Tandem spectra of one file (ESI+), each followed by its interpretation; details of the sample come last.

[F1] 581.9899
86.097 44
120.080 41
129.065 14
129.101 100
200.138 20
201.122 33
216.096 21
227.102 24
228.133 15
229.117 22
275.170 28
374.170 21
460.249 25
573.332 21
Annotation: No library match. No confident formula. Low-mass fragments fit 129.065 C5H9N2O2+, 86.097 C5H12N+. Observed at 4.4 min.

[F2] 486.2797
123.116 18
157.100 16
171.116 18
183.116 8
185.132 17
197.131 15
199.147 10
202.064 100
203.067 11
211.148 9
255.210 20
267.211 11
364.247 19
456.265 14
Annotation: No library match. No confident formula. Low-mass fragments fit 171.116 C13H15+, 157.100 C12H13+, 123.116 C9H15+. Observed at 5.6 min.

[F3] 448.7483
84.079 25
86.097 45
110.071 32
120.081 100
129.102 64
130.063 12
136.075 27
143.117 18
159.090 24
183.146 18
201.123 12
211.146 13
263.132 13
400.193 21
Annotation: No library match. No confident formula. Low-mass fragments fit 110.071 C5H8N3+, 86.097 C5H12N+. Observed at 4.5 min.

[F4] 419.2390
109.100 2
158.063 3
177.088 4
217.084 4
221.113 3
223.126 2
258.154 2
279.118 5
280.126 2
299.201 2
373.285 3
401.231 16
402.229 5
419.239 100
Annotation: Tentative composition C22H36NaO6+. (p = 0.80). Observed at 5.7 min.
Annotated peaks: 109.100 = C8H13+ | 177.088 = C9H14NaO2+ | 217.084 = C11H14NaO3+ | 221.113 = C11H18NaO3+ | 279.118 = C13H20NaO5+ | 299.201 = C20H27O2+ | 401.231 = C22H34NaO5+ loss of H2O | 419.239 = C22H36NaO6+ (precursor)

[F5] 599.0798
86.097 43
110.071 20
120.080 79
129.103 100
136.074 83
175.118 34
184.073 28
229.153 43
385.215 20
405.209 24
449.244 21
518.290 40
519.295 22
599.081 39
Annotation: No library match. No confident formula. Observed at 5.1 min.

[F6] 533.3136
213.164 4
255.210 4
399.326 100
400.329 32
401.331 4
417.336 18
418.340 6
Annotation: The ion is C27H49O8S+. Observed at 5.3 min.

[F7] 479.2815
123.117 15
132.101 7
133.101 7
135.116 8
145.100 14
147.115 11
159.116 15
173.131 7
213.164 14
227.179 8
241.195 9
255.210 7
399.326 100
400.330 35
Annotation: C27H43O5S+; most likely C27H46O7S as [M+H-2H2O]+. No structure assigned. Likely class: Steroids and steroid derivatives. (p = 0.80). Observed at 5.4 min.
Annotated peaks: 123.117 = C9H15+ | 133.101 = C10H13+ | 135.116 = C10H15+ | 145.100 = C11H13+ | 147.115 = C11H15+ | 159.116 = C12H15+ | 173.131 = C13H17+ | 213.164 = C16H21+ | 227.179 = C17H23+ | 241.195 = C18H25+ | 255.210 = C19H27+ | 399.326 = C27H43O2+ loss of SO3

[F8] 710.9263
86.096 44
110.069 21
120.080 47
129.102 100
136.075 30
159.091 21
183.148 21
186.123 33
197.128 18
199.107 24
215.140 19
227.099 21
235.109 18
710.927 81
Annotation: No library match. No confident formula. Low-mass fragments fit 159.091 C10H11N2+, 86.096 C5H12N+. Observed at 4.7 min.

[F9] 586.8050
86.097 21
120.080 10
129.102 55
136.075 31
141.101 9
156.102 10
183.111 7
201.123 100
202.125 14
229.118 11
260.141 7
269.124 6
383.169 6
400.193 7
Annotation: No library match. No confident formula. Low-mass fragments fit 86.097 C5H12N+. Observed at 5.1 min.

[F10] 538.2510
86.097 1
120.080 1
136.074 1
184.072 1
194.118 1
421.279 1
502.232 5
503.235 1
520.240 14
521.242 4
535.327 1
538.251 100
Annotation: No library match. Ranked ion formulas (unconfirmed): C24H41KN3O8+ (71% of fragment height). Losses from the precursor: H2O to 520.240. Observed at 5.3 min.

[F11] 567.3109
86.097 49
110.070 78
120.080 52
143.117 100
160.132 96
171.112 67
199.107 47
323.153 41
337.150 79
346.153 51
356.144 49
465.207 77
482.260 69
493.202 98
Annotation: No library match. No confident formula. Low-mass fragments fit 110.070 C5H8N3+, 86.097 C5H12N+. Observed at 4.6 min.

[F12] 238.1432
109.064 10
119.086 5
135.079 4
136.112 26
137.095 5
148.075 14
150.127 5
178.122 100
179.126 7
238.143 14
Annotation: C13H20NO3+; most likely C13H19NO3 as [M+H]+. No structure assigned. (p = 0.86). Observed at 5.5 min.
Annotated peaks: 109.064 = C7H9O+ | 119.086 = C9H11+ | 135.079 = C9H11O+ | 136.112 = C9H14N+ | 137.095 = C9H13O+ | 148.075 = C9H10NO+ loss of C4H10O2 | 150.127 = C10H16N+ loss of C3H4O3 | 178.122 = C11H16NO+ loss of C2H4O2 | 238.143 = C13H20NO3+ (precursor)

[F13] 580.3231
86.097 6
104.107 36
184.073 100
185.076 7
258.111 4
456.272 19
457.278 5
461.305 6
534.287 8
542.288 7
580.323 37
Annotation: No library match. No confident formula. Low-mass fragments fit 104.107 C5H14NO+, 86.097 C5H12N+. Observed at 5.6 min.

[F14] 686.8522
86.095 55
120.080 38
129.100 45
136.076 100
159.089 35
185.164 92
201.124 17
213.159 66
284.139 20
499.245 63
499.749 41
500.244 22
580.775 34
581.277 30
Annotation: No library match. No confident formula. Low-mass fragments fit 136.076 C8H10NO+, 86.095 C5H12N+. Observed at 4.6 min.

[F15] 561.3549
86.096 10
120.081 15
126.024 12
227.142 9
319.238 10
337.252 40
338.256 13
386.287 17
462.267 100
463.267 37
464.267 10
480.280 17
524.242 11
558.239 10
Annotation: C28H53N2O7S+; most likely C28H49NO7S as [M+NH4]+. No structure assigned. Likely class: Steroids and steroid derivatives. (p = 0.79). Observed at 4.8 min.
Annotated peaks: 86.096 = C5H12N+ | 126.024 = C5H6N2S+• | 227.142 = C16H19O+ | 319.238 = C19H31N2O2+ | 337.252 = C16H37N2O3S+ | 462.267 = C26H40NO4S+ loss of C2H13NO3

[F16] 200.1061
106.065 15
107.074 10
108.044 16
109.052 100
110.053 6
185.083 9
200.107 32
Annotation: [M+H]+ of C13H13NO; a weak lead is 3-(4-methylanilino)phenol, Cc1ccc(Nc2cccc(O)c2)cc1 or something close to it. Likely class: Benzene and substituted derivatives. (p = 0.50). Observed at 5.6 min.
Annotated peaks: 106.065 = C7H8N+ loss of C6H6O | 107.074 = C7H9N+• | 108.044 = C6H6NO+ loss of C7H8 | 109.052 = C6H7NO+• | 200.107 = C13H14NO+ (precursor)

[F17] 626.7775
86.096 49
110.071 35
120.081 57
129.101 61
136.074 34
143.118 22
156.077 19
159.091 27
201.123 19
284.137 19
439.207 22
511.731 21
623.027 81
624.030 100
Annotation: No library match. No confident formula. Low-mass fragments fit 159.091 C10H11N2+, 143.118 C7H15N2O+, 86.096 C5H12N+. Observed at 4.6 min.

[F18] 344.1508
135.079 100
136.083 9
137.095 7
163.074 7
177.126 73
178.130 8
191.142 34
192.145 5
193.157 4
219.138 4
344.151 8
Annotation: Tentative composition C16H26NO5S+. (p = 0.84). Observed at 4.5 min.
Annotated peaks: 135.079 = C9H11O+ | 137.095 = C9H13O+ | 163.074 = C10H11O2+ | 177.126 = C12H17O+ | 191.142 = C13H19O+ | 193.157 = C13H21O+ | 219.138 = C14H19O2+ | 344.151 = C16H26NO5S+ (precursor)

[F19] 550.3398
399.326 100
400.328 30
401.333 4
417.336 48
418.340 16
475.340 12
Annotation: The ion is C27H52NO8S+. Another ion of the same compound would help confirm this. Observed at 5.4 min.

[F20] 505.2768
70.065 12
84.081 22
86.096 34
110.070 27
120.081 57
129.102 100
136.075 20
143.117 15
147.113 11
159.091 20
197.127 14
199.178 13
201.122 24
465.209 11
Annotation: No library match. No confident formula. Low-mass fragments fit 159.091 C10H11N2+, 110.070 C5H8N3+, 86.096 C5H12N+, 84.081 C5H10N+, 70.065 C4H8N+. Observed at 4.4 min.

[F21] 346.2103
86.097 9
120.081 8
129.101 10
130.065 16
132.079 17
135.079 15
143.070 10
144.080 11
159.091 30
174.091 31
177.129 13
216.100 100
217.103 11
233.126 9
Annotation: [M+H]+ of C19H27N3O3; a weak lead is CCOC(=O)C(Cc1c[nH]c2ccccc12)NC(=O)C(N)CC(C)C or something close to it. Likely class: Carboxylic acids and derivatives. (p = 0.60). Observed at 4.6 min.
Annotated peaks: 86.097 = C5H12N+ | 130.065 = C9H8N+ | 135.079 = C7H9N3+• | 143.070 = C7H11O3+ | 144.080 = C10H10N+ | 159.091 = C10H11N2+ | 174.091 = C11H12NO+ | 216.100 = C13H14NO2+
Structure candidates for C19H27N3O3 [M+H]+, most likely first: 60% CCOC(=O)C(Cc1c[nH]c2ccccc12)NC(=O)C(N)CC(C)C | 4% CCOC(=O)C(Cc1c[nH]c2ccccc12)NC(=O)C(N)C(C)CC (in silico) | 36% not listed

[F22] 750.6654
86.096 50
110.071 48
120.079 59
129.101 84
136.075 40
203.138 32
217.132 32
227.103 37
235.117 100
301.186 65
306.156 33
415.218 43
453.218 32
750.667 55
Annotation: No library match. No confident formula. Low-mass fragments fit 86.096 C5H12N+. Observed at 4.7 min.

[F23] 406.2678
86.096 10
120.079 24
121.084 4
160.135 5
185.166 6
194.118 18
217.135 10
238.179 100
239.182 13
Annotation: C22H36N3O4+; most likely C22H35N3O4 as [M+H]+. No structure assigned. A better scan would help confirm this. (p = 0.72). Observed at 4.9 min.
Annotated peaks: 86.096 = C5H12N+ | 238.179 = C14H24NO2+

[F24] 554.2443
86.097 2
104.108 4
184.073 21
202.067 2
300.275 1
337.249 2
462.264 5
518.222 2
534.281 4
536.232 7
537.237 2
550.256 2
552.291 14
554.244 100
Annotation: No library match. No confident formula. Losses from the precursor: H2O to 536.232. Low-mass fragments fit 86.097 C5H12N+. Observed at 4.8 min.

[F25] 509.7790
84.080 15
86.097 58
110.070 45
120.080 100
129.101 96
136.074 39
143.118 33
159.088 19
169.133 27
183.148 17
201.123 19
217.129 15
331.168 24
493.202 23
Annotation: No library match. No confident formula. Low-mass fragments fit 169.133 C9H17N2O+, 143.118 C7H15N2O+, 110.070 C5H8N3+, 86.097 C5H12N+. Observed at 4.5 min.

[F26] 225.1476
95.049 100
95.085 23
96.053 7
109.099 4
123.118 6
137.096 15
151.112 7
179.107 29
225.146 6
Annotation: Tentative composition C13H21O3+. (p = 0.68). Observed at 5.5 min.
Annotated peaks: 95.049 = C6H7O+ | 95.085 = C7H11+ | 137.096 = C9H13O+ loss of C4H8O2 | 151.112 = C10H15O+ loss of C3H6O2 | 179.107 = C11H15O2+ loss of C2H6O | 225.146 = C13H21O3+ (precursor)

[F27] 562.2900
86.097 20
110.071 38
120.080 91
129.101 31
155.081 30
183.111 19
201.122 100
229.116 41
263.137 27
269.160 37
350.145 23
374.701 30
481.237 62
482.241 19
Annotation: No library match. No confident formula. Low-mass fragments fit 110.071 C5H8N3+, 86.097 C5H12N+. Observed at 4.5 min.

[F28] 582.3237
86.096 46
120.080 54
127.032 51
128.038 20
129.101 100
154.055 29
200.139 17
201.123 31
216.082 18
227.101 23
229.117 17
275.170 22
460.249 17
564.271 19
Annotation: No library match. No confident formula. Low-mass fragments fit 86.096 C5H12N+. Observed at 4.4 min.

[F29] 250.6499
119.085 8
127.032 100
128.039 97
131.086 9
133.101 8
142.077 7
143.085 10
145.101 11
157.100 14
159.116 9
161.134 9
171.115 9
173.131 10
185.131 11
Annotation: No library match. No confident formula. Observed at 5.6 min.

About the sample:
Source given for the study: food metagenome
Acquired on: maXis
Preparation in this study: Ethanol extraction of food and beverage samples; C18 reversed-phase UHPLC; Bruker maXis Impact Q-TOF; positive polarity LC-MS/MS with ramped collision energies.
Extract: ethanol
Material: food and beverage
Method: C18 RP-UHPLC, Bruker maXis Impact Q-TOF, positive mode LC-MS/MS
Study: Global Foodomics dataset 3500
